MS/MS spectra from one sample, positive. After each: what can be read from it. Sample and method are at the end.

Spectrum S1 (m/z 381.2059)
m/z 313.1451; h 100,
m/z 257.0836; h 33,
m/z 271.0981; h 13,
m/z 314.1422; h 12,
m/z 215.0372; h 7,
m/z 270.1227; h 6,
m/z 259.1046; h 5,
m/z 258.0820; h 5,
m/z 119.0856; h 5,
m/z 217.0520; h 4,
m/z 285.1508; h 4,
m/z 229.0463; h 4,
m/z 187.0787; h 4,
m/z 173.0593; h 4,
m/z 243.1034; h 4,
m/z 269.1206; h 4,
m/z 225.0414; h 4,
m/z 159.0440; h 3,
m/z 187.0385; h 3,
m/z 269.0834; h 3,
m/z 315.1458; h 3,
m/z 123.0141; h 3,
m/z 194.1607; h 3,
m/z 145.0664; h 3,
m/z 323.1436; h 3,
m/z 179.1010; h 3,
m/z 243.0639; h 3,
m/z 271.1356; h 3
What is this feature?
Tentative composition C24H29O4+. A better scan would help confirm this. It comes off at 670 s.

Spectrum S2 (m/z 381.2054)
m/z 313.1422; h 100; assignment C17H22NaO4+ loss of C5H8,
m/z 257.0804; h 31,
m/z 314.1476; h 24,
m/z 215.0348; h 11,
m/z 229.0513; h 7,
m/z 175.0365; h 7; assignment C8H8NaO3+,
m/z 258.0830; h 6,
m/z 209.0800; h 5,
m/z 285.1437; h 5,
m/z 215.0749; h 5,
m/z 227.0660; h 4,
m/z 81.0745; h 4,
m/z 161.1000; h 3,
m/z 173.0571; h 3
Best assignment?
Tentative composition C22H30NaO4+. A better scan would help confirm this. Confidence 0.79. It comes off at 680 s.

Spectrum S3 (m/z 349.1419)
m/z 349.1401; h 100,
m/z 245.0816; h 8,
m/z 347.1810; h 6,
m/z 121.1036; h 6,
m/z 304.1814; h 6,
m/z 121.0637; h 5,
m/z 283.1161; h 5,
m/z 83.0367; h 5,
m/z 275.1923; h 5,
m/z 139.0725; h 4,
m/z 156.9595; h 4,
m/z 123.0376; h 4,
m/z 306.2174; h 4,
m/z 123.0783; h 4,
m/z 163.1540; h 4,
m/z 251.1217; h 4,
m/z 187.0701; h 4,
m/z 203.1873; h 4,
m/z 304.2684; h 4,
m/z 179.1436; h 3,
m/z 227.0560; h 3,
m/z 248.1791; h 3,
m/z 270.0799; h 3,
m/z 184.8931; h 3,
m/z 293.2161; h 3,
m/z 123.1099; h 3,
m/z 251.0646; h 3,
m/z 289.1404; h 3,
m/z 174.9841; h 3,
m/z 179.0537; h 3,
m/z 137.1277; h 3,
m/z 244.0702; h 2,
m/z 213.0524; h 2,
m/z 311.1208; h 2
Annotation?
Ion formula C20H22NaO4+; adduct and structure open. This ion alone may not settle the call. It comes off at 679 s.

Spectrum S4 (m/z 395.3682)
m/z 395.3688; h 100; assignment precursor,
m/z 145.1015; h 11; assignment C11H13+,
m/z 159.1177; h 9; assignment C12H15+,
m/z 133.1017; h 8; assignment C10H13+,
m/z 81.0696; h 8; assignment C6H9+,
m/z 147.1170; h 7; assignment C11H15+,
m/z 173.1348; h 6,
m/z 95.0847; h 5; assignment C7H11+,
m/z 213.1636; h 4; assignment C16H21+,
m/z 111.1182; h 4,
m/z 131.0861; h 4; assignment C10H11+,
m/z 255.2113; h 4; assignment C19H27+,
m/z 85.1015; h 3; assignment C6H13+,
m/z 241.1951; h 3; assignment C18H25+,
m/z 275.2774; h 3,
m/z 201.1686; h 3,
m/z 107.0866; h 3; assignment C8H11+,
m/z 199.1494; h 3,
m/z 91.0531; h 3,
m/z 157.1032; h 3,
m/z 227.1805; h 2; assignment C17H23+,
m/z 83.0850; h 2; assignment C6H11+,
m/z 161.1340; h 2,
m/z 187.1453; h 2,
m/z 139.1482; h 2; assignment C10H19+,
m/z 79.0567; h 2,
m/z 119.0855; h 2; assignment C9H11+,
m/z 143.0862; h 2; assignment C11H11+,
m/z 123.1160; h 2; assignment C9H15+,
m/z 160.1222; h 2,
m/z 283.2448; h 2,
m/z 151.1471; h 2,
m/z 185.1271; h 2,
m/z 299.2684; h 2,
m/z 135.1149; h 1,
m/z 125.1316; h 1; assignment C9H17+
Identity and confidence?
Tentative composition C29H47+. Confidence 0.88. It comes off at 673 s.
Candidates, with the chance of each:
- Ikshusterol, CCC(CCC(C)C1CCC2C3C(O)C=C4CC(O)CCC4(C)C3CCC12C)C(C)C as [M+H-2H2O]+ (19%)
- Stigmast-4-ene-3,6-diol, CCC(CCC(C)C1CCC2C3CC(O)C4=CC(O)CCC4(C)C3CCC12C)C(C)C as [M+H-2H2O]+ (4%)
- CCC(CCC(C)C1CCC2C3C=CC4=CC=CCC4(C)C3CCC12C)C(C)C as [M+H]+ (4%)
- other (73%)

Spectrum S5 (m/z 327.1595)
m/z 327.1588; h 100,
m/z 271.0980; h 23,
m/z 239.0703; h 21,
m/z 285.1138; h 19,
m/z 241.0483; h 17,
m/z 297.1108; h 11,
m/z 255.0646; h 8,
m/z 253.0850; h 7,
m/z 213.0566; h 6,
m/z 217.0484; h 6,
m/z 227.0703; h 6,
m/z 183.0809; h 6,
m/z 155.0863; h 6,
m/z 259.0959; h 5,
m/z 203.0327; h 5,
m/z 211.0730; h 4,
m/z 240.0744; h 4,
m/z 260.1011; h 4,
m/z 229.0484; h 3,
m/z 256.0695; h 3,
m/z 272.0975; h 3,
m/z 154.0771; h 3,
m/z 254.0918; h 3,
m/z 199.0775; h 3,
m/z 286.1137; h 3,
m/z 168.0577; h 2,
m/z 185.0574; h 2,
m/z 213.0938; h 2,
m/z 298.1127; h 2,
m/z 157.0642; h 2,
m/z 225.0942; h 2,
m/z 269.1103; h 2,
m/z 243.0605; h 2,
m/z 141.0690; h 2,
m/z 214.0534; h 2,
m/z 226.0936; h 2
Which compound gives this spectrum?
C20H23O4+; most likely C20H22O4 as [M+H]+. No structure assigned. It comes off at 672 s.

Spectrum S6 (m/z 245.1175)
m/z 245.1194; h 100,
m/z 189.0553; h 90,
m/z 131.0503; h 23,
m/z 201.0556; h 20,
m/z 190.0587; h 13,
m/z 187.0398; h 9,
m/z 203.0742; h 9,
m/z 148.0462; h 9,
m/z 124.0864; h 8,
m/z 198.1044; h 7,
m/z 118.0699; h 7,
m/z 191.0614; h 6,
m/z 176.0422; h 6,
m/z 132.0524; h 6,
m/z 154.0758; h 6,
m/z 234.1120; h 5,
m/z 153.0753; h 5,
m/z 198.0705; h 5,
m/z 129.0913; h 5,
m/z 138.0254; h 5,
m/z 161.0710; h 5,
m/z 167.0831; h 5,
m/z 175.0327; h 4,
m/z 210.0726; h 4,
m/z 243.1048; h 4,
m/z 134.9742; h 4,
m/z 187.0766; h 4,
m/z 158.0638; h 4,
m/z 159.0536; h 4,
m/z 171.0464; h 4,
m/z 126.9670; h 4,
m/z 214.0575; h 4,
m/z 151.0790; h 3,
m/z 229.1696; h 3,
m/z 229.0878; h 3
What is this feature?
Mass differences fit C4H8 to 189.0553. Formula candidates: C15H17O3+ (23% of fragment height). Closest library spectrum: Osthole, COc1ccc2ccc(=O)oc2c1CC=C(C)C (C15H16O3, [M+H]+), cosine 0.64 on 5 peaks; too weak to name it. It comes off at 676 s.

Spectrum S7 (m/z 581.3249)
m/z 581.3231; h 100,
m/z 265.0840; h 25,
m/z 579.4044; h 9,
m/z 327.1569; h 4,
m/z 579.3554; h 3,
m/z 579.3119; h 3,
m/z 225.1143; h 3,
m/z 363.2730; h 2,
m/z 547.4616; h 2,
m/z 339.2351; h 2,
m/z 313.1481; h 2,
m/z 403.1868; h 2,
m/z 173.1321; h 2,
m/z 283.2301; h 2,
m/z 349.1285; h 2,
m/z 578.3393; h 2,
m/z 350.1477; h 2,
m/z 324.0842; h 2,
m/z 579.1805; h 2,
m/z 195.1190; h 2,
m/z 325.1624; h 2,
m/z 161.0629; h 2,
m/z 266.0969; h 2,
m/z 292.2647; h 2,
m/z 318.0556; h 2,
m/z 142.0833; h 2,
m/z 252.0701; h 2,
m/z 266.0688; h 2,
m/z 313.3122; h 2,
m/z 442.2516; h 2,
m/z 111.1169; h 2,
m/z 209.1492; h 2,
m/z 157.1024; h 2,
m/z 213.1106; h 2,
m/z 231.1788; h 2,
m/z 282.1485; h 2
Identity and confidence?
Fragments with one fitting formula: 173.1321 C13H17+, 111.1169 C8H15+. No formula scored well. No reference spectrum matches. It comes off at 674 s.

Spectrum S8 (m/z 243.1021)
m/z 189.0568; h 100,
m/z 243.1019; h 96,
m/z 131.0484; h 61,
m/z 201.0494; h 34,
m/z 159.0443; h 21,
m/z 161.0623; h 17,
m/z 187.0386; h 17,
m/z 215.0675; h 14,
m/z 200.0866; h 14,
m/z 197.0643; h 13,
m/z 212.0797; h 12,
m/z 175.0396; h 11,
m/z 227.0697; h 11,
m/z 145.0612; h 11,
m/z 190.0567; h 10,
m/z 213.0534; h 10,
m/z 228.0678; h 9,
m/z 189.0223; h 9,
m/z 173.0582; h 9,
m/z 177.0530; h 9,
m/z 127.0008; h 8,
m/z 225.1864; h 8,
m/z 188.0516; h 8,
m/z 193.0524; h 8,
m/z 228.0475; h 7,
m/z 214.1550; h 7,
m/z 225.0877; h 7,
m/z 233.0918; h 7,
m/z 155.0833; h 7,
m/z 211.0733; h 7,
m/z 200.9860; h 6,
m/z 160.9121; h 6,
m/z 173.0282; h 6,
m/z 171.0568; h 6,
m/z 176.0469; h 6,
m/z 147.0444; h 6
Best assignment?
Ion formula C15H15O3+; adduct and structure open. A better scan would help confirm this. It comes off at 680 s.

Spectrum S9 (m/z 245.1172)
m/z 245.1188; h 100; assignment precursor,
m/z 189.0548; h 66; assignment C11H9O3+ loss of C4H8,
m/z 131.0499; h 21; assignment C9H7O+,
m/z 190.0615; h 11,
m/z 201.0565; h 10,
m/z 243.0998; h 10,
m/z 161.0553; h 7,
m/z 188.0378; h 6,
m/z 139.9912; h 5,
m/z 174.0598; h 5,
m/z 124.0858; h 4,
m/z 185.0575; h 4,
m/z 106.0708; h 4,
m/z 188.0678; h 4,
m/z 145.0132; h 4,
m/z 243.0640; h 4,
m/z 227.1747; h 3,
m/z 230.0531; h 3,
m/z 213.0751; h 3,
m/z 173.0918; h 3,
m/z 187.0382; h 3; assignment C11H7O3+ loss of C4H10,
m/z 198.0577; h 3,
m/z 132.0496; h 3,
m/z 221.8738; h 3,
m/z 229.1908; h 3,
m/z 133.9711; h 3,
m/z 176.0780; h 3,
m/z 86.0606; h 3,
m/z 142.0226; h 3,
m/z 203.0629; h 3,
m/z 174.1495; h 3,
m/z 176.0462; h 3,
m/z 229.0864; h 3,
m/z 95.0069; h 2,
m/z 115.9649; h 2,
m/z 191.0580; h 2
Identity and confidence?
Tentatively Osthole, COc1ccc2ccc(=O)oc2c1CC=C(C)C (C15H16O3, [M+H]+). Likely class: Coumarins and derivatives. Confidence 0.58. It comes off at 671 s.
Candidates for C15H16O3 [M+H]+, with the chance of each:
- Osthole, COc1ccc2ccc(=O)oc2c1CC=C(C)C (58%)
- 7-methoxy-8-(3-methylbut-3-enyl)chromen-2-one, C=C(C)CCc1c(OC)ccc2ccc(=O)oc12 (4%)
- other (38%)

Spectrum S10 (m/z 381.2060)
m/z 313.1441; h 100; assignment C19H21O4+ loss of C5H8,
m/z 257.0799; h 29,
m/z 314.1480; h 20,
m/z 271.0972; h 15; assignment C16H15O4+,
m/z 381.2101; h 11; assignment precursor,
m/z 209.0825; h 7,
m/z 229.0912; h 5,
m/z 251.0957; h 5,
m/z 203.0349; h 5; assignment C11H7O4+,
m/z 273.1075; h 5,
m/z 201.0907; h 4; assignment C13H13O2+,
m/z 159.0424; h 4,
m/z 258.0838; h 4,
m/z 187.0355; h 4,
m/z 325.1414; h 3,
m/z 185.0623; h 3,
m/z 205.0238; h 3
Best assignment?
Tentative composition C24H29O4+. A better scan would help confirm this. Confidence 0.80. It comes off at 679 s.

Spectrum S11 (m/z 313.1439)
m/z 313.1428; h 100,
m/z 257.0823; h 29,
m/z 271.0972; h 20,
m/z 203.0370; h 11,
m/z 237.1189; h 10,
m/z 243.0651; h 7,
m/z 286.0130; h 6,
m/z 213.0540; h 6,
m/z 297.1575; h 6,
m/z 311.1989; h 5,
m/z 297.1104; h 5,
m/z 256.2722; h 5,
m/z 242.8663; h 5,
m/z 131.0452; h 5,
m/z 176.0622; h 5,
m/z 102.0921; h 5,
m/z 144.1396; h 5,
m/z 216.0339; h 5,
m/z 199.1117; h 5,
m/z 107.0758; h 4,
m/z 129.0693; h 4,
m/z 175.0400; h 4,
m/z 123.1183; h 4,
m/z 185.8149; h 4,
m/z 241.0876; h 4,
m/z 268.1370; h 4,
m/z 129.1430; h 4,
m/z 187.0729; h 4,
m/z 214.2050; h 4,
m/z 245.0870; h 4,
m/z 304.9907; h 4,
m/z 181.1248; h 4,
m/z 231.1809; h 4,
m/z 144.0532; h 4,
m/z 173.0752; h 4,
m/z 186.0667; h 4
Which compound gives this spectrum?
C19H21O4+; most likely C19H20O4 as [M+H]+. No structure assigned. It comes off at 672 s.

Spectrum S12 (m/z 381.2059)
m/z 313.1444; h 100; assignment C19H21O4+ loss of C5H8,
m/z 314.1459; h 58,
m/z 257.0814; h 50; assignment C15H13O4+,
m/z 271.1016; h 28,
m/z 381.2006; h 27,
m/z 215.0344; h 19; assignment C12H7O4+,
m/z 283.0990; h 10,
m/z 379.1711; h 10,
m/z 258.0852; h 8,
m/z 379.2033; h 8,
m/z 215.0689; h 8,
m/z 243.0652; h 8; assignment C14H11O4+,
m/z 259.1484; h 7; assignment C20H19+,
m/z 241.0887; h 7,
m/z 137.0590; h 7; assignment C8H9O2+,
m/z 203.0362; h 7,
m/z 123.0417; h 7,
m/z 238.0674; h 7,
m/z 338.3357; h 7,
m/z 187.0398; h 7; assignment C11H7O3+,
m/z 184.8952; h 6,
m/z 379.2604; h 6,
m/z 201.0540; h 6; assignment C12H9O3+,
m/z 240.0716; h 6,
m/z 315.1464; h 6,
m/z 161.1349; h 6,
m/z 87.0412; h 6,
m/z 298.1276; h 5,
m/z 188.0431; h 5,
m/z 98.9834; h 5,
m/z 256.1089; h 5,
m/z 193.0880; h 5,
m/z 296.2943; h 5,
m/z 227.0975; h 5,
m/z 212.0711; h 4,
m/z 250.1381; h 4
Best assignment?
Tentative composition C24H29O4+. Confidence 0.61. It comes off at 677 s.
Candidates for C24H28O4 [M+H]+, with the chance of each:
- Ponfolin, C=CC(C)(C)Oc1c2c(c(C(C)(C)C=C)c3oc(=O)ccc13)OC(C)(C)C=C2 (14%)
- Kinocoumarin, C=CC(C)(C)C1=Cc2c(c(C(C)(C)C=C)c3oc(=O)ccc3c2O)OC1(C)C (8%)
- CC(C)=CCCC(C)=CCc1c(O)ccc(C=Cc2cc(O)cc(O)c2)c1O (3%)
- other (75%)

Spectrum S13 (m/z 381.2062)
m/z 313.1426; h 100; assignment C19H21O4+ loss of C5H8,
m/z 314.1494; h 30,
m/z 257.0810; h 19; assignment C15H13O4+,
m/z 271.0971; h 10; assignment C16H15O4+,
m/z 215.0309; h 8,
m/z 242.0574; h 8,
m/z 123.0406; h 7,
m/z 189.0508; h 7,
m/z 229.0490; h 7; assignment C13H9O4+,
m/z 272.0998; h 6,
m/z 200.0473; h 5,
m/z 203.0344; h 5; assignment C11H7O4+,
m/z 230.0595; h 5,
m/z 221.1281; h 5,
m/z 258.0814; h 5,
m/z 119.0862; h 4; assignment C9H11+,
m/z 145.0603; h 4,
m/z 249.1113; h 4,
m/z 270.1277; h 4,
m/z 338.3842; h 4,
m/z 105.0715; h 4,
m/z 181.0856; h 4,
m/z 244.1098; h 4,
m/z 172.1299; h 4,
m/z 379.1761; h 4,
m/z 159.0806; h 3,
m/z 246.0780; h 3,
m/z 154.0811; h 3,
m/z 294.2109; h 3,
m/z 145.1048; h 3,
m/z 118.0842; h 3,
m/z 189.1393; h 3,
m/z 215.0698; h 3,
m/z 243.1203; h 3,
m/z 131.0838; h 3,
m/z 253.1057; h 3
What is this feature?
C24H29O4+; most likely C24H28O4 as [M+H]+. No structure assigned. Likely class: Coumarins and derivatives. Confidence 0.81. It comes off at 675 s.
Candidates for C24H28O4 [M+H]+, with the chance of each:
- Ponfolin, C=CC(C)(C)Oc1c2c(c(C(C)(C)C=C)c3oc(=O)ccc13)OC(C)(C)C=C2 (48%)
- Clausarin, C=CC(C)(C)c1cc2c(O)c3c(c(C(C)(C)C=C)c2oc1=O)OC(C)(C)C=C3 (6%)
- other (46%)

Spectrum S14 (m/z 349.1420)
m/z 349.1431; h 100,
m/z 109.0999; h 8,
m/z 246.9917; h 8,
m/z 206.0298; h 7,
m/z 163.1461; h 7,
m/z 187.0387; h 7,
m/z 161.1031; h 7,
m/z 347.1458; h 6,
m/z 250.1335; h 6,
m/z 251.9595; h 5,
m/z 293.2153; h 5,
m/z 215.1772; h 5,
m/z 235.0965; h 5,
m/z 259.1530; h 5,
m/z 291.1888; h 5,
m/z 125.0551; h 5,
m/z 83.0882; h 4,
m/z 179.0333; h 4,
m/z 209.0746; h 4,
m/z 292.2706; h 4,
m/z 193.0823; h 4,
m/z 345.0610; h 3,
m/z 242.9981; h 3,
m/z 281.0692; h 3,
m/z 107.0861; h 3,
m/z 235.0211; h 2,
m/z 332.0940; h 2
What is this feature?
Ion formula C20H22NaO4+; adduct and structure open. This ion alone may not settle the call. It comes off at 670 s.

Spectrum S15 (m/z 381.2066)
m/z 313.1432; h 100; assignment C19H21O4+ loss of C5H8,
m/z 257.0787; h 42,
m/z 314.1464; h 34,
m/z 271.0935; h 11,
m/z 381.2112; h 10,
m/z 216.0343; h 9,
m/z 203.0333; h 9; assignment C11H7O4+,
m/z 215.0319; h 9,
m/z 123.0424; h 7,
m/z 173.0590; h 7; assignment C11H9O2+,
m/z 315.1455; h 6,
m/z 160.0542; h 6,
m/z 313.0960; h 6,
m/z 109.0642; h 5; assignment C7H9O+,
m/z 297.2512; h 5,
m/z 254.1140; h 5,
m/z 291.1102; h 5,
m/z 217.0831; h 5,
m/z 270.1176; h 5,
m/z 286.1340; h 5,
m/z 243.1024; h 5; assignment C15H15O3+,
m/z 258.0896; h 5,
m/z 216.0658; h 5,
m/z 239.2401; h 5,
m/z 134.0533; h 4,
m/z 239.0688; h 4,
m/z 215.1022; h 4,
m/z 115.0512; h 4,
m/z 123.1209; h 4,
m/z 242.0553; h 4,
m/z 197.0783; h 4,
m/z 103.0105; h 4,
m/z 109.0967; h 4,
m/z 162.1270; h 4,
m/z 255.0721; h 4,
m/z 201.1115; h 4
What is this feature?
Tentative composition C24H29O4+. Confidence 0.59. It comes off at 673 s.
Candidates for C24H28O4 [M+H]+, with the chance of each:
- Ponfolin, C=CC(C)(C)Oc1c2c(c(C(C)(C)C=C)c3oc(=O)ccc13)OC(C)(C)C=C2 (10%)
- other (90%)

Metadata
Source: Citrus sinensis
MS platform: maXis 4G
Preparation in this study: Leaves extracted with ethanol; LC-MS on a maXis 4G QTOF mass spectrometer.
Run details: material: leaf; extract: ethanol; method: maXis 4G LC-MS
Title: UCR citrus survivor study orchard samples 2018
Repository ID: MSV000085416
